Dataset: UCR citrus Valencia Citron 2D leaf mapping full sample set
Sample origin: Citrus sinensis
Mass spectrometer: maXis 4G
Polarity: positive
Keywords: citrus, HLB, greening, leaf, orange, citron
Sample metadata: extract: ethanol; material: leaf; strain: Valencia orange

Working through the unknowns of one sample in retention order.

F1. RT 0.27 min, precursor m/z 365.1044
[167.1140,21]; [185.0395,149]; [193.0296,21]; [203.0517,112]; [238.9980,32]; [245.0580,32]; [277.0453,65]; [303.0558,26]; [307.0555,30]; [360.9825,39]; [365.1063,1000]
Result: Tentative composition C12H22NaO11+. A better scan would help confirm this.

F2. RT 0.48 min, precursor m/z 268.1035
[111.1174,92]; [127.0444,157]; [136.0603,1000]; [159.0041,99]; [167.9451,89]; [174.9646,82]; [178.0614,78] C8H8N3O2+ (C2H6N2O2 lost); [189.0429,85]; [200.0088,72]; [203.9849,75]; [207.2108,96]; [207.9707,72]; [211.0153,75]; [211.9324,78]; [227.0185,102]; [251.0314,78]; [254.9456,116]; [268.1024,270] precursor
Result: Likely formula C10H13N5O4 ([M+H]+, ion C10H14N5O4+). Likely class: Purine nucleosides. A better scan would help confirm this. Estimated probability 0.89.
Ranked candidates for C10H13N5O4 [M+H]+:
  Adenosine, Nc1ncnc2c1ncn2C1OC(CO)C(O)C1O 0.36
  2-(6-aminopurin-9-yl)-5-methoxyoxolane-3,4-diol, COC1OC(n2cnc3c(N)ncnc32)C(O)C1O 0.04
  none of these 0.60

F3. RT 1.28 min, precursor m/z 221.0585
[105.0288,17]; [108.0666,45]; [136.0902,18]; [137.0290,17]; [147.1065,16]; [159.0742,15]; [170.0692,14]; [179.9384,22]; [185.0487,25]; [185.0805,110] C10H9N4+ (HCl lost); [186.0548,24]; [186.0890,330]; [186.9183,19]; [187.0682,16]; [205.1173,19]; [205.9756,24]; [210.9603,25]; [221.0591,1000] precursor
Result: Likely formula C10H9ClN4 ([M+H]+, ion C10H10ClN4+). A better scan would help confirm this. Estimated probability 0.91.
Ranked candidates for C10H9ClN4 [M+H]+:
  4-N-(6-chloropyridazin-3-yl)benzene-1,4-diamine, Nc1ccc(Nc2ccc(Cl)nn2)cc1 0.26
  4-N-(5-chloropyrimidin-2-yl)benzene-1,4-diamine, Nc1ccc(Nc2ncc(Cl)cn2)cc1 0.04
  Nc1ccc(Nc2nccc(Cl)n2)cc1 (in silico) 0.03
  none of these 0.67

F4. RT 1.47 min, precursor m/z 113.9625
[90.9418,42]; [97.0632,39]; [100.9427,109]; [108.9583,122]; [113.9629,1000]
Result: Reads as inorganic or metal-containing ion. A better scan would help confirm this. Estimated probability 0.52.

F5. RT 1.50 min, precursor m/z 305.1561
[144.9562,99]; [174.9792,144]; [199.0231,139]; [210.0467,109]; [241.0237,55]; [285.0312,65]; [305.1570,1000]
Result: The ion is C12H26NaO7+. Another ion of the same compound would help confirm this.

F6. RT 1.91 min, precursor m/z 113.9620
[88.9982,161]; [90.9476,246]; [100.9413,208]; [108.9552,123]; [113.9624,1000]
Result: Reads as inorganic or metal-containing ion. A better scan would help confirm this. Estimated probability 0.58.

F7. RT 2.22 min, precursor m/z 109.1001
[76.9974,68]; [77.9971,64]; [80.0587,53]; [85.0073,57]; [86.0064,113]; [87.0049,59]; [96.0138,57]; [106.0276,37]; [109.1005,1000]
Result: Tentative composition C8H13+. A better scan would help confirm this.

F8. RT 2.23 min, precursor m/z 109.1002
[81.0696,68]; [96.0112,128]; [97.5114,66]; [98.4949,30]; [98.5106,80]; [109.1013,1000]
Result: Tentative composition C8H13+. A better scan would help confirm this.

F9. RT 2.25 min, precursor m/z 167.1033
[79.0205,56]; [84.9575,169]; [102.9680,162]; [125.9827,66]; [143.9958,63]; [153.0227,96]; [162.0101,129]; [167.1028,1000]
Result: Tentative composition C6H11N6+. A better scan would help confirm this.

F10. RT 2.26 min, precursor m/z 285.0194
[92.0492,37]; [96.0444,27]; [108.0420,93]; [130.0159,32]; [132.0089,24]; [156.0101,1000] C6H6NO2S+ (*S(=O)(=O)c1ccc(N)cc1); [157.0127,117]; [158.0084,57]; [219.0384,21]; [237.0572,20]; [237.0960,23]; [251.0016,30]; [263.1106,21]; [285.0197,486] precursor
Result: [M+H]+ of C10H9ClN4O2S, probably Sulfachloropyridazine, Nc1ccc(S(=O)(=O)Nc2ccc(Cl)nn2)cc1. Likely class: Benzene and substituted derivatives. Estimated probability 0.87.
Ranked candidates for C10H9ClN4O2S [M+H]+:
  Sulfachloropyridazine, Nc1ccc(S(=O)(=O)Nc2ccc(Cl)nn2)cc1 0.87
  Sulfaclozine, Nc1ccc(S(=O)(=O)Nc2cncc(Cl)n2)cc1 0.04
  none of these 0.09

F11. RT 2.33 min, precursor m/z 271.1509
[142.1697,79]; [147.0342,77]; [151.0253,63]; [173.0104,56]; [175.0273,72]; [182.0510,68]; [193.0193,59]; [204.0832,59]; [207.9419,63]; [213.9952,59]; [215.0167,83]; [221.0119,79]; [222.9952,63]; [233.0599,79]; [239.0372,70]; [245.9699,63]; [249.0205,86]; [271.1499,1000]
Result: Tentative composition C12H24NaO5+. Another ion of the same compound would help confirm this.

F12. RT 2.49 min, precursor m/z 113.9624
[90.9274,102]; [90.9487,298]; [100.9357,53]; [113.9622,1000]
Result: Reads as inorganic or metal-containing ion. A better scan would help confirm this. Estimated probability 0.66.

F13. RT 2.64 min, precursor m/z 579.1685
[126.0623,40]; [215.1057,46] C14H15O2+; [270.0816,59]; [271.0593,1000] C15H11O5+; [272.0618,130]; [273.0708,48]; [274.0684,40]; [404.9998,41]; [405.3347,54]; [433.1092,612] C21H21O10+ (C6H10O4 lost); [434.1131,100]; [435.1233,37]; [514.7834,37]; [532.8520,35]; [533.4905,45]; [536.0487,59]; [548.4819,37]; [579.1709,313] precursor
Result: [M+H]+ of C27H30O14; a weak lead is Isorhoifolin, CC1OC(OCC2OC(Oc3cc(O)c4c(=O)cc(-c5ccc(O)cc5)oc4c3)C(O)C(O)C2O)C(O)C(O)C1O or something close to it. Estimated probability 0.66.
Ranked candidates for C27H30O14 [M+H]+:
  Isorhoifolin, CC1OC(OCC2OC(Oc3cc(O)c4c(=O)cc(-c5ccc(O)cc5)oc4c3)C(O)C(O)C2O)C(O)C(O)C1O 0.66
  none of these 0.34

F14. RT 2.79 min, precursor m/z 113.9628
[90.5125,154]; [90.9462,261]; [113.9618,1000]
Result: Reads as inorganic or metal-containing ion. A better scan would help confirm this. Estimated probability 0.63.

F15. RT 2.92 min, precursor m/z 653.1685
[85.0254,99]; [97.0278,75] C5H5O2+; [109.0274,48] C6H5O2+; [127.0371,193]; [145.0474,158]; [187.0651,48]; [289.0089,55]; [300.0401,79]; [306.9138,73]; [332.0636,68]; [341.2660,53]; [347.0757,1000] C17H15O8+; [348.0735,158]; [363.8222,48]; [510.2684,55]; [559.6095,57]; [584.3064,55]; [606.3528,51]
Result: Tentative composition C29H33O17+. Estimated probability 0.57.
